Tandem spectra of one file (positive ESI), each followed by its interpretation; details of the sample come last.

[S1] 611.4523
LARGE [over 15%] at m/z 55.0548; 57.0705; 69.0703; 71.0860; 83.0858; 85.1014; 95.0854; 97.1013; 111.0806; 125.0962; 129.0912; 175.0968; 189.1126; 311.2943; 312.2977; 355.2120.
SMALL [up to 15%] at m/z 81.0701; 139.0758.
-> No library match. Candidate ion formulas, none certain: C35H63O8+ 0.60. Top candidate: [M+H]+ of C35H62O8. If C35H63O8+: peaks explained: 355.2120 C19H31O6+, 311.2943 C20H39O2+, 189.1126 C9H17O4+, 175.0968 C8H15O4+, 139.0758 C8H11O2+, 129.0912 C7H13O2+, 111.0806 C7H11O+, 97.1013 C7H13+, 95.0854 C7H11+, 85.1014 C6H13+, 83.0858 C6H11+, 81.0701 C6H9+, 71.0860 C5H11+, 69.0703 C5H9+, 57.0705 C4H9+, 55.0548 C4H7+. Retention time: 530 s.

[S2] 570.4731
LARGE [over 15%] at m/z 57.0704 [C4H9+]; 60.0449 [C2H6NO+]; 81.0338 [C5H5O+]; 97.0650 [C6H9O+]; 140.0708 [C7H10NO2+]; 141.0551 [C7H9O3+]; 158.0814 [C7H12NO3+]; 176.0919 [C7H14NO4+]; 552.4664; 570.4736 [C33H64NO6+ precursor].
SMALL [up to 15%] at m/z 59.0495 [C3H7O+]; 69.0702 [C5H9+]; 71.0857 [C5H11+]; 89.0598; 95.0493 [C6H7O+]; 128.0706 [C6H10NO2+]; 133.0866; 227.2005 [C14H27O2+].
-> Ion formula probably C33H64NO6+. The call may need more than this one scan. Retention time: 550 s.
Candidates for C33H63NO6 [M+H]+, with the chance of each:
- CC(C)CCCCCCCCCCC(CC(=O)NCC(=O)O)OC(=O)CC(O)CCCCCCCCCC(C)C (in silico) 0.12
- other 0.88

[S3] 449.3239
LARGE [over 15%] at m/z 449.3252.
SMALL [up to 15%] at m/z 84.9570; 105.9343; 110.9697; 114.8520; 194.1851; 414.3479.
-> The ion is C25H46NaO5+. Another ion of the same compound would help confirm this. Retention time: 536 s.

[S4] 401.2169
LARGE [over 15%] at m/z 55.0548 [C4H7+]; 69.0702 [C5H9+]; 81.0700 [C6H9+]; 83.0857 [C6H11+]; 95.0855 [C7H11+]; 97.1013 [C7H13+]; 107.0856 [C8H11+]; 111.0805 [C7H11O+]; 125.0963; 157.0861 [C8H13O3+]; 175.0970 [C8H15O4+]; 189.1124 [C9H17O4+]; 213.1122 [C11H17O4+ loss of C9H16O4]; 227.1284 [C12H19O4+ loss of C8H14O4]; 291.2684; 401.2179 [C20H33O8+ precursor].
SMALL [up to 15%] at m/z 109.1013 [C8H13+]; 382.3552.
-> Ion formula probably C20H33O8+. Retention time: 526 s.

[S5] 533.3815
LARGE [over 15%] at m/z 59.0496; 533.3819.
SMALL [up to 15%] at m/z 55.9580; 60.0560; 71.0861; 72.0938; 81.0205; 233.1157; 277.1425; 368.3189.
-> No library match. No confident formula. Low-mass fragments fit 71.0861 C5H11+, 59.0496 C3H7O+. Retention time: 533 s.

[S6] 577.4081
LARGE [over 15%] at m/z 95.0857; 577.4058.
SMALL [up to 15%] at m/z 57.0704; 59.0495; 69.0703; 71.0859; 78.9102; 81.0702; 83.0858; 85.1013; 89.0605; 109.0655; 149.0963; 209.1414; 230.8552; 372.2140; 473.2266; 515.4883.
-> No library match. Candidate ion formulas, none certain: C34H57O7+ 0.24. Low-mass fragments fit 149.0963 C10H13O+, 109.0655 C7H9O+, 95.0857 C7H11+, 85.1013 C6H13+, 83.0858 C6H11+, 81.0702 C6H9+, 71.0859 C5H11+, 69.0703 C5H9+, 59.0495 C3H7O+, 57.0704 C4H9+. Retention time: 549 s.

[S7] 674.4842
LARGE [over 15%] at m/z 55.0549 [C4H7+]; 83.0857 [C6H11+]; 95.0856 [C7H11+]; 97.1014 [C7H13+]; 111.0806 [C7H11O+]; 125.0960; 157.0862 [C8H13O3+]; 175.0968 [C8H15O4+]; 189.1122 [C9H17O4+]; 213.1125 [C11H17O4+]; 227.1280 [C12H19O4+]; 383.2072; 401.2172 [C20H33O8+]; 469.3513 [C27H49O6+]; 483.3690 [C28H51O6+ loss of C8H17NO4].
SMALL [up to 15%] at m/z 57.0704 [C4H9+]; 71.0859 [C5H11+]; 639.4461 [C36H63O9+ loss of H2O + NH3].
-> Ion formula probably C36H68NO10+. Retention time: 526 s.

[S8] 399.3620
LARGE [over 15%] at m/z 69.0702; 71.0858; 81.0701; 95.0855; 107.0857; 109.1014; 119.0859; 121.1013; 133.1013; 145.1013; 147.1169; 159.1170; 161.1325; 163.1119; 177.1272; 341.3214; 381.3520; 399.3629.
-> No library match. No confident formula. Mass differences fit H2O to 381.3520. Low-mass fragments fit 163.1119 C11H15O+, 161.1325 C12H17+, 159.1170 C12H15+, 147.1169 C11H15+, 145.1013 C11H13+, 133.1013 C10H13+, 119.0859 C9H11+, 109.1014 C8H13+, 107.0857 C8H11+, 95.0855 C7H11+, 81.0701 C6H9+, 71.0858 C5H11+, 69.0702 C5H9+. Retention time: 527 s.

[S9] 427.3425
LARGE [over 15%] at m/z 57.0704 [C4H9+]; 69.0703 [C5H9+]; 71.0859 [C5H11+]; 81.0701 [C6H9+]; 83.0857 [C6H11+]; 85.1014 [C6H13+]; 95.0857 [C7H11+]; 97.0650 [C6H9O+]; 97.1013 [C7H13+]; 106.0502; 107.0857 [C8H11+]; 109.1012 [C8H13+]; 121.1013; 123.1169 [C9H15+]; 135.1171 [C10H15+]; 145.1016 [C11H13+]; 173.0965 [C12H13O+]; 409.3476.
-> Ion formula probably C25H47O5+. Retention time: 537 s.

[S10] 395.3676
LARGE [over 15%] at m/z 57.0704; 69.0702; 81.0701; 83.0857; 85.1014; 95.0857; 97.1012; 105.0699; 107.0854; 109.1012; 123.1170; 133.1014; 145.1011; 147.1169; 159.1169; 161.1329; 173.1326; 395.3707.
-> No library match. Candidate ion formulas, none certain: C29H47+ 0.88. If C29H47+: main product ions: 173.1326 C13H17+, 161.1329 C12H17+, 159.1169 C12H15+, 147.1169 C11H15+, 145.1011 C11H13+, 133.1014 C10H13+, 123.1170 C9H15+, 109.1012 C8H13+, 107.0854 C8H11+, 105.0699 C8H9+, 97.1012 C7H13+, 95.0857 C7H11+, 85.1014 C6H13+, 83.0857 C6H11+, 81.0701 C6H9+, 69.0702 C5H9+, 57.0704 C4H9+. Retention time: 528 s.

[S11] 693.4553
LARGE [over 15%] at m/z 97.1014 [C7H13+]; 125.0963; 189.1124 [C9H17O4+]; 211.0944 [C9H16NaO4+]; 227.1281 [C12H19O4+]; 437.2148 [C21H34NaO8+]; 505.3506 [C28H50NaO6+ loss of C9H16O4]; 693.4560 [C37H66NaO10+ precursor].
SMALL [up to 15%] at m/z 55.0547 [C4H7+]; 57.0704 [C4H9+]; 71.0859 [C5H11+]; 81.0702 [C6H9+]; 83.0858 [C6H11+]; 85.1014 [C6H13+]; 95.0856 [C7H11+]; 107.0857 [C8H11+]; 249.1100 [C12H18NaO4+]; 506.3545.
-> Ion formula probably C37H66NaO10+. Retention time: 533 s.

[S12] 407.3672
LARGE [over 15%] at m/z 59.0497; 81.0701 [C6H9+]; 95.0857 [C7H11+]; 107.0856 [C8H11+]; 109.1014 [C8H13+]; 119.0859 [C9H11+]; 121.1012; 123.1171 [C9H15+]; 135.1169 [C10H15+]; 137.1328 [C10H17+]; 147.1167 [C11H15+]; 163.1486 [C12H19+]; 177.1642 [C13H21+]; 187.1485 [C14H19+]; 201.1642 [C15H21+]; 203.1795 [C15H23+]; 243.2118 [C18H27+ loss of C12H20]; 407.3688 [C30H47+ precursor].
-> The ion is C30H47+. Retention time: 538 s.

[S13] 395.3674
LARGE [over 15%] at m/z 69.0703 [C5H9+]; 81.0701 [C6H9+]; 95.0857 [C7H11+]; 105.0699 [C8H9+]; 107.0857 [C8H11+]; 133.1014 [C10H13+]; 145.1013 [C11H13+]; 147.1172 [C11H15+]; 159.1172 [C12H15+]; 213.1649 [C16H21+ loss of C13H26]; 395.3684 [C29H47+ precursor].
SMALL [up to 15%] at m/z 57.0705 [C4H9+]; 71.0858 [C5H11+]; 97.1014 [C7H13+]; 121.1013; 131.0856 [C10H11+]; 173.1332 [C13H17+]; 227.1791 [C17H23+ loss of C12H24].
-> C29H47+; most likely C29H50O2 as [M+H-2H2O]+. No structure assigned. Retention time: 559 s.

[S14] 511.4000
LARGE [over 15%] at m/z 55.0548 [C4H7+]; 57.0704 [C4H9+]; 67.0546 [C5H7+]; 69.0702 [C5H9+]; 71.0859 [C5H11+]; 81.0701 [C6H9+]; 83.0858 [C6H11+]; 85.1014 [C6H13+]; 95.0856 [C7H11+]; 97.1013 [C7H13+]; 107.0859 [C8H11+]; 125.0962; 189.1120 [C9H17O4+]; 511.3996 [C30H55O6+ precursor].
SMALL [up to 15%] at m/z 89.0600; 109.1016 [C8H13+]; 227.1292; 355.2842 [C21H39O4+ loss of C9H16O2].
-> Ion formula probably C30H55O6+. Class: Glycerolipids. Retention time: 536 s.

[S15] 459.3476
LARGE [over 15%] at m/z 57.0705 [C4H9+]; 69.0703 [C5H9+]; 81.0702 [C6H9+]; 85.1013 [C6H13+]; 93.0700 [C7H9+]; 95.0857 [C7H11+]; 97.1014 [C7H13+]; 107.0858 [C8H11+]; 109.1012 [C8H13+]; 119.0856 [C9H11+]; 121.1011; 123.1171 [C9H15+]; 133.1014 [C10H13+]; 135.1171 [C10H15+]; 147.1176 [C11H15+]; 189.1641 [C14H21+]; 203.1801 [C15H23+]; 413.3405 [C28H45O2+ loss of CH2O2].
-> C29H47O4+; most likely C29H46O4 as [M+H]+. No structure assigned. Retention time: 529 s.

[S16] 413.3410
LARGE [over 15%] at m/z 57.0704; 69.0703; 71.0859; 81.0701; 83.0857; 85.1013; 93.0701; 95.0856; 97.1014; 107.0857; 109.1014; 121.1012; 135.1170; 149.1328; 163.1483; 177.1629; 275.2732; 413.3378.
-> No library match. No confident formula. Low-mass fragments fit 163.1483 C12H19+, 149.1328 C11H17+, 135.1170 C10H15+, 109.1014 C8H13+, 107.0857 C8H11+, 97.1014 C7H13+, 95.0856 C7H11+, 93.0701 C7H9+, 85.1013 C6H13+, 83.0857 C6H11+, 81.0701 C6H9+, 71.0859 C5H11+, 69.0703 C5H9+, 57.0704 C4H9+. Retention time: 529 s.

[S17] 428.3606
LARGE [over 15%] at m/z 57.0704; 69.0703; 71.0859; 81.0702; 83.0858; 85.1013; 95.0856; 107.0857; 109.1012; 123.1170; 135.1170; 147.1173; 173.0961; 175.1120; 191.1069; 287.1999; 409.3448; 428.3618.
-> Ion formula probably C29H47O2+. What was isolated is the M+1 isotope of that ion. Retention time: 539 s.

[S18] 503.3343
LARGE [over 15%] at m/z 59.0496 [C3H7O+]; 503.3321 [C28H48NaO6+ precursor].
SMALL [up to 15%] at m/z 57.0340 [C3H5O+]; 57.9923; 85.9608; 412.3705; 452.2100.
-> Ion formula probably C28H48NaO6+. Retention time: 552 s.
Candidates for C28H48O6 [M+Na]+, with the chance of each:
- Brassinolide, CC(C)C(C)C(O)C(O)C(C)C1CCC2C3COC(=O)C4CC(O)C(O)CC4(C)C3CCC12C 0.13
- other 0.87

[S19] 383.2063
LARGE [over 15%] at m/z 55.0547 [C4H7+]; 69.0702 [C5H9+]; 81.0701 [C6H9+]; 83.0858 [C6H11+]; 93.0698 [C7H9+]; 95.0855 [C7H11+]; 97.1012 [C7H13+]; 107.0857 [C8H11+]; 111.0805 [C7H11O+]; 125.0962; 147.1170 [C11H15+]; 157.0861 [C8H13O3+]; 175.0965 [C8H15O4+]; 189.1123 [C9H17O4+ loss of C11H14O3]; 213.1125 [C11H17O4+ loss of C9H14O3]; 231.1237 [C11H19O5+ loss of C9H12O2]; 245.1388 [C12H21O5+ loss of C8H10O2]; 383.2067 [C20H31O7+ precursor].
-> Ion formula probably C20H31O7+. Retention time: 526 s.

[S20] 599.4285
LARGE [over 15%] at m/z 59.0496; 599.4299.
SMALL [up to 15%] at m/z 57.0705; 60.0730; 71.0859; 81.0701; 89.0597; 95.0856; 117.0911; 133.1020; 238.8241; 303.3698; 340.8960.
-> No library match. Candidate ion formulas, none certain: C37H59O6+ 0.14; C35H60NaO6+ 0.11. Low-mass fragments fit 117.0911 C6H13O2+, 95.0856 C7H11+, 89.0597 C4H9O2+, 81.0701 C6H9+, 71.0859 C5H11+, 59.0496 C3H7O+, 57.0705 C4H9+. Retention time: 540 s.

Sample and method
Species: Homo sapiens
MS platform: Q Exactive
Preparation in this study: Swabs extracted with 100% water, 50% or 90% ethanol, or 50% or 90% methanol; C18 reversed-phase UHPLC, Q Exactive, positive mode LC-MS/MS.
Sample: swab type: S3; extract: 90% ethanol; method: C18 RP-UHPLC Q Exactive positive; material: feces
Data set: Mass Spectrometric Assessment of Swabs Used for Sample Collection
